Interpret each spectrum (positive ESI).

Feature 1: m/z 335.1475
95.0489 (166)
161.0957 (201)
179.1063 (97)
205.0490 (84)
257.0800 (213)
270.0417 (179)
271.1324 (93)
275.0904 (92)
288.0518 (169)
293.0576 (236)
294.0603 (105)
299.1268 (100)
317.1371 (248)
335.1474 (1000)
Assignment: Best ion formula, uncertain: C18H23O6+. Confidence 0.63. Eluted at 3.9 min.
Fragment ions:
95.0489 = C6H7O+
161.0957 = C11H13O+
179.1063 = C11H15O2+
205.0490 = C11H9O4+
257.0800 = C15H13O4+ (loss of C3H10O2)
271.1324 = C17H19O3+ (loss of CH2O2 + H2O)
275.0904 = C15H15O5+ (loss of C3H8O)
299.1268 = C18H19O4+ (loss of 2 H2O)
317.1371 = C18H21O5+ (loss of H2O)
335.1474 = C18H23O6+ precursor
Possible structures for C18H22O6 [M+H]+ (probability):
Tetrodecamycin, C=C1OC(=O)C2=C1OC1C(O)C3(O)CCCCC3C(C)(C2=O)C1C (0.19)
not listed (0.81)

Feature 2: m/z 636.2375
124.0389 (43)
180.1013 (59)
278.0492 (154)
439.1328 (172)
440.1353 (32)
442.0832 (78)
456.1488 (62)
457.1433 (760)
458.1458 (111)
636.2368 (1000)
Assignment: Candidate ion formulas, none certain: C29H38N3O13+ (100% of fragment height). By mass alone: 124.0389 C6H6NO2+. Eluted at 3.9 min.

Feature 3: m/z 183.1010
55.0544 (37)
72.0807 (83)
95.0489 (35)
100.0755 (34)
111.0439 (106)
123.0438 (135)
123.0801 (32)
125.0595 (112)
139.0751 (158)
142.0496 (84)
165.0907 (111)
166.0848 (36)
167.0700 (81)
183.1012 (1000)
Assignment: Ion C10H15O3+, likely [M+H]+ of C10H14O3; structure open. Confidence 0.84. Eluted at 3.9 min.
Fragment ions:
55.0544 = C4H7+
95.0489 = C6H7O+ (loss of C4H8O2)
111.0439 = C6H7O2+ (loss of C4H8O)
123.0438 = C7H7O2+ (loss of C3H8O)
123.0801 = C8H11O+ (loss of C2H4O2)
125.0595 = C7H9O2+ (loss of C3H6O)
139.0751 = C8H11O2+ (loss of C2H4O)
165.0907 = C10H13O2+ (loss of H2O)
167.0700 = C9H11O3+ (loss of CH4)
183.1012 = C10H15O3+ precursor

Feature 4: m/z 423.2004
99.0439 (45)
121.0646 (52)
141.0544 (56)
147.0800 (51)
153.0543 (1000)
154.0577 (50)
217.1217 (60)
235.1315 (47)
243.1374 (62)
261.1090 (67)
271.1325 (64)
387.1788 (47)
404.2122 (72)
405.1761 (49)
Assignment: By mass alone: 153.0543 C8H9O3+, 141.0544 C7H9O3+, 121.0646 C8H9O+. Eluted at 3.9 min.

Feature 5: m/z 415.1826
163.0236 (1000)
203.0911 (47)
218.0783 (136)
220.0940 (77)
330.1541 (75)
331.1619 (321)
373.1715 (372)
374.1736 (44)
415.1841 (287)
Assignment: Best ion formula, uncertain: C20H28N2NaO6+. Another ion of the same compound would help confirm this. Confidence 0.73. Eluted at 4.0 min.
Fragment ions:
163.0236 = C5H7O6+
203.0911 = C9H15O5+
218.0783 = C10H13NNaO3+
220.0940 = C10H15NNaO3+
331.1619 = C16H24N2NaO4+ (loss of C4H4O2)
373.1715 = C18H26N2NaO5+ (loss of C2H2O)
415.1841 = C20H28N2NaO6+ precursor

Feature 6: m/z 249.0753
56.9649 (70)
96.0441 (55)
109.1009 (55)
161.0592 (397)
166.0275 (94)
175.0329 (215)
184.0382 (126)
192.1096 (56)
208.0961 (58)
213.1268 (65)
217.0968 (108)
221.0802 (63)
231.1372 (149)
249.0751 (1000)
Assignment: Best ion formula, uncertain: C13H13O5+. A better scan would help confirm this. Eluted at 3.9 min.

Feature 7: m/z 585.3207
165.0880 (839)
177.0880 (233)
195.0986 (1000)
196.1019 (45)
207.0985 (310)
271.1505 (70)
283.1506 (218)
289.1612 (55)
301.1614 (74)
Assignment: Not annotated. Eluted at 3.9 min.

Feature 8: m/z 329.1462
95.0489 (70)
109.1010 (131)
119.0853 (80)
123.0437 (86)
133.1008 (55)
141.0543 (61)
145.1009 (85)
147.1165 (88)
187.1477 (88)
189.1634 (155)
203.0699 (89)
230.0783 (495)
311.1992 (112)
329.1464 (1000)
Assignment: Likely acetyl-phenylalanylvaline, CC(=O)NC(Cc1ccccc1)C(=O)NC(C(=O)O)C(C)C or a close isomer (C16H22N2O4, [M+Na]+). Likely class: Carboxylic acids and derivatives. A better scan would help confirm this. Confidence 0.73. Eluted at 3.9 min.
Fragment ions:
95.0489 = C6H7O+
109.1010 = C8H13+
119.0853 = C9H11+
123.0437 = C7H7O2+
133.1008 = C10H13+
141.0543 = C7H9O3+
145.1009 = C11H13+
147.1165 = C11H15+
187.1477 = C14H19+
189.1634 = C14H21+
203.0699 = C12H11O3+
230.0783 = C11H13NNaO3+ (loss of C5H9NO)
329.1464 = C16H22N2NaO4+ precursor
Possible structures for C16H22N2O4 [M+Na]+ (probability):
acetyl-phenylalanylvaline, CC(=O)NC(Cc1ccccc1)C(=O)NC(C(=O)O)C(C)C (0.25)
not listed (0.75)

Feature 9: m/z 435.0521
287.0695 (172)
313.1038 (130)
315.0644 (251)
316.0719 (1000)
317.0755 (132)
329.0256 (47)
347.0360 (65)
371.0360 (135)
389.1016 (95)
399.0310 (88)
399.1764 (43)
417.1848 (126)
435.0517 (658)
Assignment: Best ion formula, uncertain: C23H15O7S+. Another ion of the same compound would help confirm this. Confidence 0.75. Eluted at 3.9 min.
Fragment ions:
287.0695 = C19H11O3+
315.0644 = C20H11O4+
316.0719 = C20H12O4+•
347.0360 = C20H11O4S+ (loss of C3H4O3)
435.0517 = C23H15O7S+ precursor

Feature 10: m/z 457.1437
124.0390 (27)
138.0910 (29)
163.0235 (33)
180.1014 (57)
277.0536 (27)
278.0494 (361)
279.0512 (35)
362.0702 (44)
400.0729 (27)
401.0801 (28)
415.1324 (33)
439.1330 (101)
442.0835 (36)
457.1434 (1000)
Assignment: Candidate ion formulas, none certain: C19H25N2O11+ (75% of fragment height). If right, neutral C19H24N2O11, [M+H]+. Assuming C19H25N2O11+: fragments: 439.1330 C19H23N2O10+, 415.1324 C17H23N2O10+, 362.0702 C13H16NO11+, 278.0494 C9H12NO9+, 180.1014 C10H14NO2+, 163.0235 C5H7O6+, 138.0910 C8H12NO+, 124.0390 C6H6NO2+. Mass differences fit H2O to 439.1330. Eluted at 3.9 min.

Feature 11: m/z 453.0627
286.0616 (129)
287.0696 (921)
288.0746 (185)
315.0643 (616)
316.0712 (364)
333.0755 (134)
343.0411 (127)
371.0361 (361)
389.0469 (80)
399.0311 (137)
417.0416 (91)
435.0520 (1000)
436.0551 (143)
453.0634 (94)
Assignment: Ion C23H17O8S+, likely [M+H]+ of C23H16O8S; structure open. Confidence 0.78. Eluted at 3.9 min.
Fragment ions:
286.0616 = C19H10O3+•
287.0696 = C19H11O3+
315.0643 = C20H11O4+
316.0712 = C20H12O4+•
333.0755 = C20H13O5+
343.0411 = C21H11O3S+
389.0469 = C22H13O5S+ (loss of CH2O2 + H2O)
417.0416 = C23H13O6S+ (loss of 2 H2O)
435.0520 = C23H15O7S+ (loss of H2O)
453.0634 = C23H17O8S+ precursor

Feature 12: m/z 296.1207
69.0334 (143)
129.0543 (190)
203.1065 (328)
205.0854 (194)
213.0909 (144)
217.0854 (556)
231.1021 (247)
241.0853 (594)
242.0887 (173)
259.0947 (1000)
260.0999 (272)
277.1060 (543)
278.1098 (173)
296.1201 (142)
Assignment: By mass alone: 129.0543 C6H9O3+, 69.0334 C4H5O+. Eluted at 3.9 min.

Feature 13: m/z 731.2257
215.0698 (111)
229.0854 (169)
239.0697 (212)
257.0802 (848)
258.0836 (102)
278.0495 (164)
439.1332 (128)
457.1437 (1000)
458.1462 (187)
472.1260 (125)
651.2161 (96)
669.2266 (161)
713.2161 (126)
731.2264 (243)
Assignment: Candidate ion formulas, none certain: C34H39N2O16+ (97% of fragment height). Mass differences fit H2O to 713.2161. Eluted at 3.9 min.

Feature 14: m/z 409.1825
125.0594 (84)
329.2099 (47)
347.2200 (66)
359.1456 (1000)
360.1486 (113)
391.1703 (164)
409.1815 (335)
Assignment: Best ion formula, uncertain: C19H30NaO8+. A better scan would help confirm this. Confidence 0.73. Eluted at 3.9 min.
Fragment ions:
125.0594 = C7H9O2+
409.1815 = C19H30NaO8+ precursor

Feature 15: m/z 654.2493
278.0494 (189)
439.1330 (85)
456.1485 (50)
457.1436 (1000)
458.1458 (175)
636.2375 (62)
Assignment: Candidate ion formulas, none certain: C29H40N3O14+ (95% of fragment height). Eluted at 3.9 min.

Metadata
Instrument: Q Exactive
Method: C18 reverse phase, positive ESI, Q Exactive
Run type: pooled QC
Title: Chemical and Genetic Fungal Diversity
Keywords: LCMS, ALTERNARIA
